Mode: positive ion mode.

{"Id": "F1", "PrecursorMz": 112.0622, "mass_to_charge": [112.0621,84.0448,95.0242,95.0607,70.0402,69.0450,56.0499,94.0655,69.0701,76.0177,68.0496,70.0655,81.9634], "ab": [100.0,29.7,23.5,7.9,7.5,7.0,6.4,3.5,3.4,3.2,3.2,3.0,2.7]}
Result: Ion formula C3H6N5+; adduct and structure open. Eluted at 321 s.

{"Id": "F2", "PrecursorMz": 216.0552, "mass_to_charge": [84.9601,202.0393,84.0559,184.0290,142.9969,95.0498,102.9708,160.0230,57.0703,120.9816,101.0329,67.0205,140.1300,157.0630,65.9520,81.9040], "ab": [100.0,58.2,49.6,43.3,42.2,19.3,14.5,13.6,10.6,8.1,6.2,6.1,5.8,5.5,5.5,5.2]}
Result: Precursor loses CH4O to 184.0290. Low-mass fragments fit 95.0498 C6H7O+, 84.0559 C3H6N3+, 57.0703 C4H9+. Eluted at 320 s.

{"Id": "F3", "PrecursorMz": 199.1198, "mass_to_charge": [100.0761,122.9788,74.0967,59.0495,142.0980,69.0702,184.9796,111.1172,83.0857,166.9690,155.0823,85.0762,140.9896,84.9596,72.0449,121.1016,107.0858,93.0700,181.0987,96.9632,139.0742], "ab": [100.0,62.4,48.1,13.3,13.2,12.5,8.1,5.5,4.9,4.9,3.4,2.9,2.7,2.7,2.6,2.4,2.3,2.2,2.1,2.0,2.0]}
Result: Likely formula C8H14N4O2 ([M+H]+, ion C8H15N4O2+). Estimated probability 0.86. Eluted at 322 s.
Fragment ions: 59.0495 C3H7O+ | 69.0702 C5H9+ | 74.0967 C4H12N+ | 83.0857 C6H11+ | 100.0761 C5H10NO+ | 142.0980 C6H12N3O+

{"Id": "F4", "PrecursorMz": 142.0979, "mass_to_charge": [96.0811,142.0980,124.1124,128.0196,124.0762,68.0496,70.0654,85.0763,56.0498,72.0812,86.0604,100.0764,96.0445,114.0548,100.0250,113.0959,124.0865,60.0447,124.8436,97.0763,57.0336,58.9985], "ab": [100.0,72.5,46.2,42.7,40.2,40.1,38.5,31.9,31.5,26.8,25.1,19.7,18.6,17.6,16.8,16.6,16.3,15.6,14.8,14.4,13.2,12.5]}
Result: Ion formula C6H12N3O+; adduct and structure open. Possibly formed in the source. Estimated probability 0.99. Eluted at 322 s.
Fragment ions: 56.0498 C3H6N+ | 57.0336 C3H5O+ | 60.0447 C2H6NO+ | 68.0496 C4H6N+ | 70.0654 C4H8N+ | 72.0812 C4H10N+ | 85.0763 C4H9N2+ | 86.0604 C4H8NO+ | 96.0445 C5H6NO+ | 97.0763 C5H9N2+ | 100.0764 C5H10NO+ | 124.0865 C6H10N3+ | 142.0980 C6H12N3O+ precursor

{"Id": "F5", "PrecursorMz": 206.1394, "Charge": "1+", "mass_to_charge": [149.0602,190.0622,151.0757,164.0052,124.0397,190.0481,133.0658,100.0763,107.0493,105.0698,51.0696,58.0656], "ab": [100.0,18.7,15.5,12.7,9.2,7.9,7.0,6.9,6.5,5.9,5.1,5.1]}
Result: Ion formula C9H20NO4+; adduct and structure open. A better scan would help confirm this. Much of the strong signal is not assigned to this ion. Eluted at 319 s.

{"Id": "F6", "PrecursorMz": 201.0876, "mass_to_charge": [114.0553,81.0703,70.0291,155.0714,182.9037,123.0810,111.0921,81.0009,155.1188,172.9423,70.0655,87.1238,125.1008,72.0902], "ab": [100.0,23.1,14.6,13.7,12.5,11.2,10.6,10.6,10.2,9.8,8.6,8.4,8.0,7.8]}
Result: Best ion formula, uncertain: C8H13N2O4+. Estimated probability 0.80. Eluted at 318 s.
Fragment ions: 70.0291 C3H4NO+ | 70.0655 C4H8N+ | 81.0703 C6H9+ | 111.0921 C6H11N2+ | 114.0553 C5H8NO2+
Ranked candidates for C8H12N2O4 [M+H]+: 0.11 2-(aziridine-1-carbonyloxy)ethyl aziridine-1-carboxylate, O=C(OCCOC(=O)N1CC1)N1CC1 | 0.05 NC(CN1C=CC(=O)C(O)C1)C(=O)O | 0.84 something else

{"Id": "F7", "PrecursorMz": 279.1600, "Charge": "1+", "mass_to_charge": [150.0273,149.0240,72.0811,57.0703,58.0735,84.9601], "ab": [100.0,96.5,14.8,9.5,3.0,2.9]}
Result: Ion formula C16H23O4+; adduct and structure open. Much of the strong signal is not assigned to this ion. Eluted at 322 s.

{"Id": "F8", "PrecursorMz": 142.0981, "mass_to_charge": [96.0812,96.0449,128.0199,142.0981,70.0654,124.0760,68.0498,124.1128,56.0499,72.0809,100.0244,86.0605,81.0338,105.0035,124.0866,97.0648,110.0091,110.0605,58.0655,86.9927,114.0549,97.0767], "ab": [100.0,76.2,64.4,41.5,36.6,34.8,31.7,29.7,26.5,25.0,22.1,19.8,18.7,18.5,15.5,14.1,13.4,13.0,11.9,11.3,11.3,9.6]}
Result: Ion formula C6H12N3O+; adduct and structure open. Possibly formed in the source. Eluted at 318 s.

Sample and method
Mass spectrometer: Q Exactive
Preparation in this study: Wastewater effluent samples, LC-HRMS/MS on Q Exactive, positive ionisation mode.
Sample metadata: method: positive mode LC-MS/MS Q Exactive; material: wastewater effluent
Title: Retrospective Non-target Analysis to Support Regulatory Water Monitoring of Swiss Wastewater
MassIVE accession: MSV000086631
